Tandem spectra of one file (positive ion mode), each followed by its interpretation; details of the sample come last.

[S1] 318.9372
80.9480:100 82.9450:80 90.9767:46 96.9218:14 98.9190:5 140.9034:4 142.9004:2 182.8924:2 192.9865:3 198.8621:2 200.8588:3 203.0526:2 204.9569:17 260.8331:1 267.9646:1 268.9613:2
Reads as inorganic or metal-containing ion. It comes off at 37 s.

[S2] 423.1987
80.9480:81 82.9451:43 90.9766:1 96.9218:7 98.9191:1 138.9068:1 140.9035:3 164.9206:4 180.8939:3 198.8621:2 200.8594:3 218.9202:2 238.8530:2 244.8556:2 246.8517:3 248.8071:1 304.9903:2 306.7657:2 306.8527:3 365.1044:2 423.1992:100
Tentative composition C20H32NaO8+. Much of the strong signal is not assigned to this ion. It comes off at 37 s.

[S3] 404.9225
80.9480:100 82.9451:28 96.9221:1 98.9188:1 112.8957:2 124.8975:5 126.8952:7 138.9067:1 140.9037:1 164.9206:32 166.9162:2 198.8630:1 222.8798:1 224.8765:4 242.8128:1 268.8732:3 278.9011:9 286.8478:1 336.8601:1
Reads as inorganic or metal-containing ion. It comes off at 38 s.

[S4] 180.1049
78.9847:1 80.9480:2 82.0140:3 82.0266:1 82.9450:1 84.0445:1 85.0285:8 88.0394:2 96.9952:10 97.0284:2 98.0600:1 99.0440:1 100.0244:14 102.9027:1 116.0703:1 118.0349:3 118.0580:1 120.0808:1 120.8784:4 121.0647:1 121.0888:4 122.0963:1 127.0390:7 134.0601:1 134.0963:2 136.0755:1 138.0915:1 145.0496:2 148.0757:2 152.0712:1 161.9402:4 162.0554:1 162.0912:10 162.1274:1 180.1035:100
No annotation. It comes off at 38 s.

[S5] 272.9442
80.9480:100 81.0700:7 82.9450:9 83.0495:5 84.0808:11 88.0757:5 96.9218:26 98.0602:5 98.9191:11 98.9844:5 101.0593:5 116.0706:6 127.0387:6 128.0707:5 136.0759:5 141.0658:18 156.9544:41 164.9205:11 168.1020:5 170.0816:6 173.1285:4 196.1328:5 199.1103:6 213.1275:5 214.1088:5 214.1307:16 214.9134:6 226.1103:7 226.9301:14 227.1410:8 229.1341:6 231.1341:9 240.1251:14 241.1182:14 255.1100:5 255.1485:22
Reads as inorganic or metal-containing ion. A better scan would help confirm this. It comes off at 38 s.

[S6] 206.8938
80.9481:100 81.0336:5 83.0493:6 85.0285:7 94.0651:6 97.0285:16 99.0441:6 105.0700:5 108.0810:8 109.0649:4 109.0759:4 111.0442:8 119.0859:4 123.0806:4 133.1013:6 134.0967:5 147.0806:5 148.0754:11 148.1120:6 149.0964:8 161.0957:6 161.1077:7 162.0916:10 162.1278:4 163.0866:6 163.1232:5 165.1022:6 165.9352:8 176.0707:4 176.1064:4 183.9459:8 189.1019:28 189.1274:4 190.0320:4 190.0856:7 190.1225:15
Reads as salt cluster ion (CHO2Cl2Na4+). It comes off at 39 s.

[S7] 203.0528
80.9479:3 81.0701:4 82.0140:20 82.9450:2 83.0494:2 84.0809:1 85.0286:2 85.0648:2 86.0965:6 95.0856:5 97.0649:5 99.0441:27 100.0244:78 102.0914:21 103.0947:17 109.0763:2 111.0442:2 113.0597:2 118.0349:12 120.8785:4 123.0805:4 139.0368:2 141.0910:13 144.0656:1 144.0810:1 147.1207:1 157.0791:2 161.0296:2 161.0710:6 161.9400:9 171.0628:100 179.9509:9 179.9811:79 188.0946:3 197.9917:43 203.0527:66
Tentative composition C6H12NaO6+. A better scan would help confirm this. It comes off at 40 s.

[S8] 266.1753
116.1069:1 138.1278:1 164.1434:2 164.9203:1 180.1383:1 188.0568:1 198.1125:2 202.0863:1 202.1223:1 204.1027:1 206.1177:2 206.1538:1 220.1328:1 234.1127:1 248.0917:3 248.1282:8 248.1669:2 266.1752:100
The ion is C15H24NO3+. A better scan would help confirm this. It comes off at 42 s.

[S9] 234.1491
80.9481:1 136.0217:1 146.0964:1[C10H12N+] 160.1120:1[C11H14N+] 173.0831:1[C11H11NO+•] 174.1271:1[C12H16N+] 176.1071:1[C11H14NO+] 188.1069:2[C12H14NO+] 188.1429:1[C13H18N+] 190.1224:1[C12H16NO+] 202.1229:1[C13H16NO+] 206.1169:1[C12H16NO2+] 216.1027:4 216.1382:2[C14H18NO+] 234.1489:100[C14H20NO2+ precursor]
The ion is C14H20NO2+. It comes off at 43 s.

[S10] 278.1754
80.9480:1 82.9451:1 136.1124:1[C9H14N+] 158.0814:2[C7H12NO3+] 160.1123:1[C11H14N+] 162.0910:1[C10H12NO+] 162.1275:1[C11H16N+] 163.0869:1 174.1279:1[C12H16N+] 176.1076:1[C11H14NO+] 204.1019:1[C12H14NO2+] 204.1376:1[C13H18NO+] 214.1229:1[C14H16NO+] 216.1376:1[C14H18NO+] 218.1171:1[C13H16NO2+] 218.1536:1[C14H20NO+] 232.0975:1 232.1332:2[C14H18NO2+] 232.1692:1[C15H22NO+] 234.1467:1 234.1856:1[C15H24NO+] 242.1179:1 246.1134:1 260.0924:2 260.1275:4 260.1652:2[C16H22NO2+] 261.1245:1 278.1754:100[C16H24NO3+ precursor]
Tentative composition C16H24NO3+. It comes off at 44 s.

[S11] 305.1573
80.9480:1 81.0700:1[C6H9+] 97.0049:16 99.0804:2[C6H11O+] 111.0206:15 177.0675:1 191.0830:1 195.0781:9 209.0938:4 273.0952:1 287.1273:2 305.1567:100[C12H26NaO7+ precursor]
Hexaethylene glycol, OCCOCCOCCOCCOCCOCCO; C12H26O7, [M+Na]+. No standard was run. Likely class: Organooxygen compounds. A better scan would help confirm this. It comes off at 44 s.
Chance of each structure for C12H26O7 [M+Na]+: Hexaethylene glycol, OCCOCCOCCOCCOCCOCCO (91%) | none of these (9%)

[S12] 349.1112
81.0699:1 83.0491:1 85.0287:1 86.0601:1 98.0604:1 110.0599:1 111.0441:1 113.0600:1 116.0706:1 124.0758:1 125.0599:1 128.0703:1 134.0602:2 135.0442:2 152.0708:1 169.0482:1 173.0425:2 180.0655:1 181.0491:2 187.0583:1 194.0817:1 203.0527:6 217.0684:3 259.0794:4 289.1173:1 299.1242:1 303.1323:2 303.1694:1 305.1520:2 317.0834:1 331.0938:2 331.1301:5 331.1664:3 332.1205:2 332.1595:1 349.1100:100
Tentative composition C12H22NaO10+. A better scan would help confirm this. It comes off at 48 s.

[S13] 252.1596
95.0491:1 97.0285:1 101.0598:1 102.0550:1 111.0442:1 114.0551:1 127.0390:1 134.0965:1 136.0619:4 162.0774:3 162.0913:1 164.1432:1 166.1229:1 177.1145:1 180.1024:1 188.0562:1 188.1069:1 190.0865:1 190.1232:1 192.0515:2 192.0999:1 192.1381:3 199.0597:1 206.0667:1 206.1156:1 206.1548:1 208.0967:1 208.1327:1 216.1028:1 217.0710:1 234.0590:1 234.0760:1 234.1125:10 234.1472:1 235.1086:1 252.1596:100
Tentative composition C14H22NO3+. A better scan would help confirm this. It comes off at 49 s.

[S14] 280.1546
99.0442:1[C5H7O2+] 111.0439:1[C6H7O2+] 124.0759:1[C7H10NO+] 126.0548:1[C6H8NO2+] 130.1227:1[C7H16NO+] 134.0967:1[C9H12N+] 138.1279:2[C9H16N+] 147.0916:1 156.1384:1[C9H18NO+] 159.0586:1 165.1023:1 174.0908:1[C11H12NO+] 174.1488:2 178.0858:1[C10H12NO2+] 180.1017:1[C10H14NO2+] 182.1180:2[C10H16NO2+] 192.1020:1[C11H14NO2+] 194.1177:1[C11H16NO2+] 202.1228:1[C13H16NO+] 206.1176:1[C12H16NO2+] 212.0916:1[C10H14NO4+] 216.1029:1[C13H14NO2+] 216.1394:1[C14H18NO+] 218.1177:1[C13H16NO2+] 220.0980:1 220.1329:2[C13H18NO2+] 222.1127:1[C12H16NO3+] 230.1017:1 234.1131:1[C13H16NO3+] 234.1499:2[C14H20NO2+] 248.0917:1 262.1034:4 262.1456:2 262.1803:1 263.0932:1 280.1551:100[C15H22NO4+ precursor]
Tentative composition C15H22NO4+. It comes off at 50 s.

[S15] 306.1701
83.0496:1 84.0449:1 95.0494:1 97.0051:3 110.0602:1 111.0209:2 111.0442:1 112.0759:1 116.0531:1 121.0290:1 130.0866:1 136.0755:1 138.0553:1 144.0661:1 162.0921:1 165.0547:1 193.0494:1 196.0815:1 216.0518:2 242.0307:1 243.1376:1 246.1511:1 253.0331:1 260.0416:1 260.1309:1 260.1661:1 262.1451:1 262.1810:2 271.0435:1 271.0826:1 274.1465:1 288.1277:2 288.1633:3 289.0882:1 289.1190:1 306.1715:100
Tentative composition C17H24NO4+. It comes off at 50 s.

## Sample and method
Source given for the study: environmental samples
MS platform: Q Exactive
Study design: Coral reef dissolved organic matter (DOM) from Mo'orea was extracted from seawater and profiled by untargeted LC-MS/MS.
Method: Q Exactive LC-MS/MS, PPL extract
Setting: coral reef, Mo'orea
Material: seawater DOM (PPL extract)
Project: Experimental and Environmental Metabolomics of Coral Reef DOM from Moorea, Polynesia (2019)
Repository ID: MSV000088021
